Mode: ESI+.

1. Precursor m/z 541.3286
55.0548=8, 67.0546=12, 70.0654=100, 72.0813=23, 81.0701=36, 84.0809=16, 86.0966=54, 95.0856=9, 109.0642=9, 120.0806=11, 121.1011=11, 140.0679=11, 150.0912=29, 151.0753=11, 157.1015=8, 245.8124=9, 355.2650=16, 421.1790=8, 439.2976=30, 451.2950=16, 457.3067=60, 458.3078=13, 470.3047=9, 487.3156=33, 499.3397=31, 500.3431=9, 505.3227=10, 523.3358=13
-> Ion formula probably C32H41N6O2+. (p = 0.55). Elutes at 3.8 min.
Annotated peaks: 55.0548: C4H7+ | 67.0546: C5H7+ | 70.0654: C4H8N+ | 72.0813: C4H10N+ | 81.0701: C6H9+ | 84.0809: C5H10N+ | 86.0966: C5H12N+ | 95.0856: C7H11+ | 109.0642: C7H9O+ | 121.1011: C9H13+ | 150.0912: C9H12NO+ | 151.0753: C9H11O2+ | 157.1015: C12H13+ | 355.2650: C24H35O2+ | 439.2976: C30H37N3+• | 451.2950: C26H37N5O2+• | 457.3067: C28H37N6+ | 487.3156: C29H39N6O+

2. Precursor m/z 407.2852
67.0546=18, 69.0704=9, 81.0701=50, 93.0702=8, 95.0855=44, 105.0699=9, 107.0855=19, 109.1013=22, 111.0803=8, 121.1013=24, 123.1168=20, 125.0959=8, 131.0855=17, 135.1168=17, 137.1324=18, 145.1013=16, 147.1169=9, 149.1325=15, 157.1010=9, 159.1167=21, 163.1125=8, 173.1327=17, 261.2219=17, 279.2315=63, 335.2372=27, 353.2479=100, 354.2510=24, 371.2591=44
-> Fragments with one fitting formula: 173.1327 C13H17+, 163.1125 C11H15O+, 159.1167 C12H15+, 157.1010 C12H13+, 149.1325 C11H17+, 147.1169 C11H15+, 145.1013 C11H13+, 137.1324 C10H17+, 135.1168 C10H15+, 131.0855 C10H11+, 123.1168 C9H15+, 121.1013 C9H13+, 109.1013 C8H13+, 107.0855 C8H11+, 105.0699 C8H9+, 95.0855 C7H11+, 93.0702 C7H9+, 81.0701 C6H9+, 69.0704 C5H9+, 67.0546 C5H7+. No formula scored well. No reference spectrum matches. Elutes at 3.8 min.

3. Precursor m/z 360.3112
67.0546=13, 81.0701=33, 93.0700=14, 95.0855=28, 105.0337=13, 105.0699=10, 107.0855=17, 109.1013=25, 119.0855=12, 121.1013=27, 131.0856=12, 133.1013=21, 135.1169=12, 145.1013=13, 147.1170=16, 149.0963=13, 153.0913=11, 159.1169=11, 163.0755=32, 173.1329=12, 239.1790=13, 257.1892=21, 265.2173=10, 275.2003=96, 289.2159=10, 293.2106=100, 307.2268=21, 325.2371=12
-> Likely formula C20H38O4 ([M+NH4]+, ion C20H42NO4+). A better scan would help confirm this. (p = 0.76). Elutes at 4.3 min.
Annotated peaks: 67.0546: C5H7+ | 81.0701: C6H9+ | 93.0700: C7H9+ | 95.0855: C7H11+ | 105.0337: C7H5O+ | 105.0699: C8H9+ | 107.0855: C8H11+ | 109.1013: C8H13+ | 119.0855: C9H11+ | 121.1013: C9H13+ | 131.0856: C10H11+ | 133.1013: C10H13+ | 135.1169: C10H15+ | 145.1013: C11H13+ | 147.1170: C11H15+ | 149.0963: C10H13O+ | 153.0913: C9H13O2+ | 159.1169: C12H15+ | 173.1329: C13H17+ | 265.2173: C17H29O2+

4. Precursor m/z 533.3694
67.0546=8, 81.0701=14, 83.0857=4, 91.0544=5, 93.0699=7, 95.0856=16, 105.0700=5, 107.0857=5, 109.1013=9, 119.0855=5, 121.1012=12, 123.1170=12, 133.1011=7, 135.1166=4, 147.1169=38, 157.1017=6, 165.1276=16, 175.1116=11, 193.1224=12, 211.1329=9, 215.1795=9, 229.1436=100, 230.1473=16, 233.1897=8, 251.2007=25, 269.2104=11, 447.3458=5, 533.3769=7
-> Fragments with one fitting formula: 165.1276 C11H17O+, 157.1017 C12H13+, 147.1169 C11H15+, 133.1011 C10H13+, 123.1170 C9H15+, 121.1012 C9H13+, 109.1013 C8H13+, 107.0857 C8H11+, 105.0700 C8H9+, 95.0856 C7H11+, 93.0699 C7H9+, 81.0701 C6H9+, 67.0546 C5H7+. Formula candidates: C28H53O9+ (score 0.50, explains 95%). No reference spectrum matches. Elutes at 4.4 min.

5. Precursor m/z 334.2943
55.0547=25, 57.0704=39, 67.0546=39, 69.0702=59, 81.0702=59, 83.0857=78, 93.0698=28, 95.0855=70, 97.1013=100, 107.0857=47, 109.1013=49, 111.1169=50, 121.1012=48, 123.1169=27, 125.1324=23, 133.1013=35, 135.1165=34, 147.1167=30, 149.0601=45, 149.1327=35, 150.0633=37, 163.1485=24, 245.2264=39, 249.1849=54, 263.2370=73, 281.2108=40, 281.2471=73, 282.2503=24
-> [M+NH4]+ of C18H36O4; probably 9,10-Dihydroxystearic acid, CCCCCCCCC(O)C(O)CCCCCCCC(=O)O or a near isomer. Class: Fatty Acyls. (p = 0.88). Elutes at 4.5 min.
Annotated peaks: 55.0547: C4H7+ | 57.0704: C4H9+ | 67.0546: C5H7+ | 69.0702: C5H9+ | 81.0702: C6H9+ | 83.0857: C6H11+ | 93.0698: C7H9+ | 95.0855: C7H11+ | 97.1013: C7H13+ | 107.0857: C8H11+ | 109.1013: C8H13+ | 111.1169: C8H15+ | 121.1012: C9H13+ | 123.1169: C9H15+ | 125.1324: C9H17+ | 133.1013: C10H13+ | 135.1165: C10H15+ | 147.1167: C11H15+ | 149.1327: C11H17+ | 163.1485: C12H19+ | 245.2264: C18H29+ | 263.2370: C18H31O+ | 281.2471: C18H33O2+
Ranked candidates for C18H36O4 [M+NH4]+: 9,10-Dihydroxystearic acid, CCCCCCCCC(O)C(O)CCCCCCCC(=O)O, p=0.47 | 9,18-dihydroxyoctadecanoic acid, O=C(O)CCCCCCCC(O)CCCCCCCCCO, p=0.05 | 10,11-dihydroxy stearic acid, CCCCCCCC(O)C(O)CCCCCCCCC(=O)O, p=0.04 | 10,18-dihydroxyoctadecanoic acid, O=C(O)CCCCCCCCC(O)CCCCCCCCO, p=0.04 | 8,10-dihydroxyoctadecanoic acid, CCCCCCCCC(O)CC(O)CCCCCCC(=O)O, p=0.03 | not listed, p=0.37

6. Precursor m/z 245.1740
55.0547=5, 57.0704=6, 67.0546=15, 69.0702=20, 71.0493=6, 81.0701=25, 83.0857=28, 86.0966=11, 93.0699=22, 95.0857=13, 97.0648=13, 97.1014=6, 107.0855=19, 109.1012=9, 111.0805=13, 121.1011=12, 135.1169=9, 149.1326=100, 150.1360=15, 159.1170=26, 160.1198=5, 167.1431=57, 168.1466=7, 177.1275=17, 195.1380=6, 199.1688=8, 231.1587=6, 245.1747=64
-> Fragments with one fitting formula: 109.1012 C8H13+, 97.1014 C7H13+, 95.0857 C7H11+, 86.0966 C5H12N+, 83.0857 C6H11+, 81.0701 C6H9+, 71.0493 C4H7O+, 69.0702 C5H9+, 67.0546 C5H7+, 57.0704 C4H9+, 55.0547 C4H7+. No formula scored well. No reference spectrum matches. Elutes at 4.8 min.

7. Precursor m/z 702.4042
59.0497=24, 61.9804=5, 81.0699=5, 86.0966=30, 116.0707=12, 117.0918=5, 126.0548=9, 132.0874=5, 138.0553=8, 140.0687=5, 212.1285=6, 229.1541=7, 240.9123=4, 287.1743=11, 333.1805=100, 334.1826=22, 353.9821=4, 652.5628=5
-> Fragments with one fitting formula: 138.0553 C7H8NO2+, 117.0918 C6H13O2+, 116.0707 C5H10NO2+, 86.0966 C5H12N+, 81.0699 C6H9+, 59.0497 C3H7O+. Commonly read as 86.0966 (leucine or isoleucine immonium), though other structures fit. No formula scored well. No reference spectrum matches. Elutes at 4.9 min.

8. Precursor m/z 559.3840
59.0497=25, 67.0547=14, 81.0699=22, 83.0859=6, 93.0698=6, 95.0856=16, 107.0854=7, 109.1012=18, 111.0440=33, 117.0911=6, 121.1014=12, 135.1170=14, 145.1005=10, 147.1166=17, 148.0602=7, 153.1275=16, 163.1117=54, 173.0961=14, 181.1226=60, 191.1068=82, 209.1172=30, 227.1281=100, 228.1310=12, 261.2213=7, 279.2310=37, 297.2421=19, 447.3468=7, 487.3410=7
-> Likely formula C30H54O9 ([M+H]+, ion C30H55O9+). (p = 0.77). Elutes at 4.9 min.
Annotated peaks: 59.0497: C3H7O+ | 67.0547: C5H7+ | 81.0699: C6H9+ | 83.0859: C6H11+ | 93.0698: C7H9+ | 95.0856: C7H11+ | 107.0854: C8H11+ | 109.1012: C8H13+ | 111.0440: C6H7O2+ | 117.0911: C6H13O2+ | 121.1014: C9H13+ | 135.1170: C10H15+ | 145.1005: C11H13+ | 147.1166: C11H15+ | 153.1275: C10H17O+ | 163.1117: C11H15O+ | 173.0961: C12H13O+ | 181.1226: C11H17O2+ | 191.1068: C12H15O2+ | 209.1172: C12H17O3+ | 227.1281: C12H19O4+ | 261.2213: C18H29O+ | 279.2310: C18H31O2+ | 297.2421: C18H33O3+ | 447.3468: C28H47O4+ | 487.3410: C30H47O5+

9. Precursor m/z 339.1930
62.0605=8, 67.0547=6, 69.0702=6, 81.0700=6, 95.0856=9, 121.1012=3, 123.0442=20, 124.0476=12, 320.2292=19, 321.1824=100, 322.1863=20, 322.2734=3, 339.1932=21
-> Likely formula C20H28O3 ([M+Na]+, ion C20H28NaO3+). Class: Prenol lipids. (p = 0.81). Elutes at 5.1 min.
Annotated peaks: 67.0547: C5H7+ | 69.0702: C5H9+ | 81.0700: C6H9+ | 95.0856: C7H11+ | 123.0442: C7H7O2+ | 321.1824: C20H26NaO2+ | 339.1932: C20H28NaO3+ (precursor)
Ranked candidates for C20H28O3 [M+Na]+: CC(C)(O)c1ccc2c(c1)CCC1C(C)(C(=O)O)CCCC21C, p=0.10 | CC(C)c1ccc2c(c1)C(O)CC1C(C)(C(=O)O)CCCC21C, p=0.07 | not listed, p=0.83

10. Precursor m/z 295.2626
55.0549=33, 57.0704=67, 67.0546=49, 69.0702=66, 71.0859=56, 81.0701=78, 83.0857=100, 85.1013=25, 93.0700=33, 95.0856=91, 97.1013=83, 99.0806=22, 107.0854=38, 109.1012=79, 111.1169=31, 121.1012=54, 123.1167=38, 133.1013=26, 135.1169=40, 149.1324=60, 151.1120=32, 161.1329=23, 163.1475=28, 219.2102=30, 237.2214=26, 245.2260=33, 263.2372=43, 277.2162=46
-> Tentatively the lipid FA 18:1;O methyl ester (C19H36O3, [M+H-H2O]+). (p = 0.65). Elutes at 5.1 min.
Annotated peaks: 55.0549: C4H7+ | 57.0704: C4H9+ | 67.0546: C5H7+ | 69.0702: C5H9+ | 71.0859: C5H11+ | 81.0701: C6H9+ | 83.0857: C6H11+ | 85.1013: C6H13+ | 93.0700: C7H9+ | 95.0856: C7H11+ | 97.1013: C7H13+ | 99.0806: C6H11O+ | 107.0854: C8H11+ | 109.1012: C8H13+ | 111.1169: C8H15+ | 121.1012: C9H13+ | 123.1167: C9H15+ | 133.1013: C10H13+ | 135.1169: C10H15+ | 149.1324: C11H17+ | 151.1120: C10H15O+ | 161.1329: C12H17+ | 163.1475: C12H19+ | 219.2102: C16H27+ | 237.2214: C16H29O+ | 245.2260: C18H29+ | 263.2372: C18H31O+

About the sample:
Organism: Mus musculus
Acquired on: Q Exactive
Study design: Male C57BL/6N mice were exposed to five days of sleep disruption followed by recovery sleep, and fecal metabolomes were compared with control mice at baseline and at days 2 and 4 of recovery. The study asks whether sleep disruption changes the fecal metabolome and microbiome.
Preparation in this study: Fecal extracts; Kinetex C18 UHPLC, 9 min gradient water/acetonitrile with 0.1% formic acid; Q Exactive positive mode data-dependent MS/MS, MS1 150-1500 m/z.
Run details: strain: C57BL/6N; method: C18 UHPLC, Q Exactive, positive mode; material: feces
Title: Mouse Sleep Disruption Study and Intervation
